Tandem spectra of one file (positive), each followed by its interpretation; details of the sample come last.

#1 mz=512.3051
<415.3401, 26>
<414.3366, 100> [C27H44NO2+ loss of H2O4S]
<373.2377, 21> [C23H33O4+ loss of C4H13NO2S]
<355.2266, 3>
<313.2159, 4>
<313.1799, 9>
<133.0861, 6>
<89.0597, 10>
Call: Best ion formula, uncertain: C27H46NO6S+. A better scan would help confirm this. Estimated probability 0.69. Eluted at 189 s.
Ranked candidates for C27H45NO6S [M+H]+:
  CC1CNC2C(C)C3C(CC4C5CCC6CC(OS(=O)(=O)O)CCC6(C)C5CCC43C)OC2(O)C1 (in silico) (10%)
  none of these (90%)

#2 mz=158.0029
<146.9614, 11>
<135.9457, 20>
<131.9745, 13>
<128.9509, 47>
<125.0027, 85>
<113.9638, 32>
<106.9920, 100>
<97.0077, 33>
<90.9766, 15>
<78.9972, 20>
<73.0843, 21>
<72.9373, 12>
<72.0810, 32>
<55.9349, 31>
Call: No formula scored well. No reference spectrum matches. Eluted at 191 s.

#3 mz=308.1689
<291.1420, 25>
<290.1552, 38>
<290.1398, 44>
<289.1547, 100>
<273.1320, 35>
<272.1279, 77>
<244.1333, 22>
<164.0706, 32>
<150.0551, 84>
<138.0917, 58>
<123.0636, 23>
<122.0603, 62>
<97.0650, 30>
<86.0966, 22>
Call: Best ion formula, uncertain: C16H23N2O4+. What was isolated is the M+1 isotope of that ion. Estimated probability 0.88. Eluted at 192 s.

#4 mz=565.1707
<362.3208, 8>
<330.9926, 8>
<301.1072, 8> [C17H17O5+]
<271.0962, 23> [C16H15O4+]
<271.0601, 12> [C15H11O5+]
<248.0642, 11>
<247.0603, 100> [C13H11O5+]
<190.0793, 8>
<185.1907, 8>
<181.0498, 14> [C9H9O4+]
<180.1020, 18>
<151.0394, 15> [C8H7O3+]
<149.0809, 9> [C6H13O4+]
<133.0651, 56> [C9H9O+]
Call: Likely formula C30H28O11 ([M+H]+, ion C30H29O11+). A better scan would help confirm this. Estimated probability 0.72. Eluted at 194 s.

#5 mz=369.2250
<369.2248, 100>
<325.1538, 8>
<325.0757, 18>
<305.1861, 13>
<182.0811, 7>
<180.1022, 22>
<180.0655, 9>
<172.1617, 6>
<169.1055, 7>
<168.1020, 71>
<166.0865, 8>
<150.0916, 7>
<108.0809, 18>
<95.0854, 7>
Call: Ion formula C18H34NaO6+; adduct and structure open. Another ion of the same compound would help confirm this. Much of the strong signal is not assigned to this ion. Eluted at 190 s.

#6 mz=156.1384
<125.0027, 13>
<106.9921, 18>
<97.0076, 5>
<73.0844, 4>
<72.0811, 100> [C4H10N+ loss of C5H8O]
<57.0704, 18> [C4H9+ loss of C5H9NO]
Call: Likely formula C9H17NO ([M+H]+, ion C9H18NO+). Estimated probability 0.81. Eluted at 193 s.

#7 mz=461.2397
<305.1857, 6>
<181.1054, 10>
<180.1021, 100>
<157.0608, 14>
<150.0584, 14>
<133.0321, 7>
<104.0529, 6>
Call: Small ions: 157.0608 C6H9N2O3+. Ranked ion formulas (unconfirmed): C23H33N4O6+ (score 0.18, explains 75%). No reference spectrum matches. Eluted at 190 s.

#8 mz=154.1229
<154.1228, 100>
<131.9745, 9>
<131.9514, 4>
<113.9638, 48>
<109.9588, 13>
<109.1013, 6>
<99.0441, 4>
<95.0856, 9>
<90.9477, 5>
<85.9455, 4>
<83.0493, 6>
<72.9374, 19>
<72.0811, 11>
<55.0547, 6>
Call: Best ion formula, uncertain: C9H16NO+. Eluted at 195 s.

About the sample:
Organism or sample type: Homo sapiens
Acquired on: Q Exactive
Study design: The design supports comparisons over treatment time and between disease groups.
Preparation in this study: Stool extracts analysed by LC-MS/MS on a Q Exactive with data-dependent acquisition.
This injection: time: week 2; clinical group: ulcerative colitis; material: feces
Data set: Untargeted Metabolomics Samples UCSD
Repository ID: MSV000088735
